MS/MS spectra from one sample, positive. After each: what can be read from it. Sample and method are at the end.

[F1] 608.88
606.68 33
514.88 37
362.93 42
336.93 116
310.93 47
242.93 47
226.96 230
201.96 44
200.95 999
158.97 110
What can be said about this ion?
Likely inorganic or metal-containing ion. A better scan would help confirm this. Observed at 13.2 min.

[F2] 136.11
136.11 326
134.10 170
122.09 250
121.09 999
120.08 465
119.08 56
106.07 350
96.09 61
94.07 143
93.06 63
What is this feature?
Best ion formula, uncertain: C9H14N+. A better scan would help confirm this. Observed at 12.9 min.

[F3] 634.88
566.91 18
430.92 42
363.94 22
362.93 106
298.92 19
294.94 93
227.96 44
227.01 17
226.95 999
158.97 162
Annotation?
Likely inorganic or metal-containing ion. A better scan would help confirm this. Observed at 13.1 min.

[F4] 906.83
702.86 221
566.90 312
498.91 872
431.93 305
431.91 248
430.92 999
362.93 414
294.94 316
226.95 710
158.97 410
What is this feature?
Reads as salt cluster ion (C13H13O26Na14+). A better scan would help confirm this. Observed at 12.7 min.

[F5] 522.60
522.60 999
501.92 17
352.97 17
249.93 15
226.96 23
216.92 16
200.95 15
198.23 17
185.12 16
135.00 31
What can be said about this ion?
Best ion formula, uncertain: C36H76N+. The call may need more than this one scan. Observed at 12.9 min.

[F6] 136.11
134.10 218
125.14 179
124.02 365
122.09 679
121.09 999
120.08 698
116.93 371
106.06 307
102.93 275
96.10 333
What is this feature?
Ion formula C9H14N+; adduct and structure open. A better scan would help confirm this. Observed at 13.4 min.

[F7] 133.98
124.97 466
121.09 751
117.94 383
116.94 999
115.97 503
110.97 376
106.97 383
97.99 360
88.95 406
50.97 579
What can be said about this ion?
Likely inorganic or metal-containing ion. A better scan would help confirm this. Observed at 13.9 min.

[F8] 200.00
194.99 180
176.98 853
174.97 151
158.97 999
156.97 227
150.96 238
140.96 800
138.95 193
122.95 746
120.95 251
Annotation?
Best ion formula, uncertain: C4H11NO2PS2+. A better scan would help confirm this. Observed at 13.8 min.

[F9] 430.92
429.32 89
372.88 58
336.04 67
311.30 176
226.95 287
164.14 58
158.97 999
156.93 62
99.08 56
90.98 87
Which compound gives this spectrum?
Likely inorganic or metal-containing ion. A better scan would help confirm this. Observed at 12.9 min.

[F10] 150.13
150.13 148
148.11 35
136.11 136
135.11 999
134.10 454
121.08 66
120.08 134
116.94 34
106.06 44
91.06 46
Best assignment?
Best ion formula, uncertain: C10H16N+. A better scan would help confirm this. Observed at 13.9 min.

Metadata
Source: Homo sapiens
MS platform: maXis
Preparation in this study: Mucus samples analysed by UPLC-MS/MS on a maXis QTOF instrument.
Material: sinus mucus
Title: CF sinusitis samples
MassIVE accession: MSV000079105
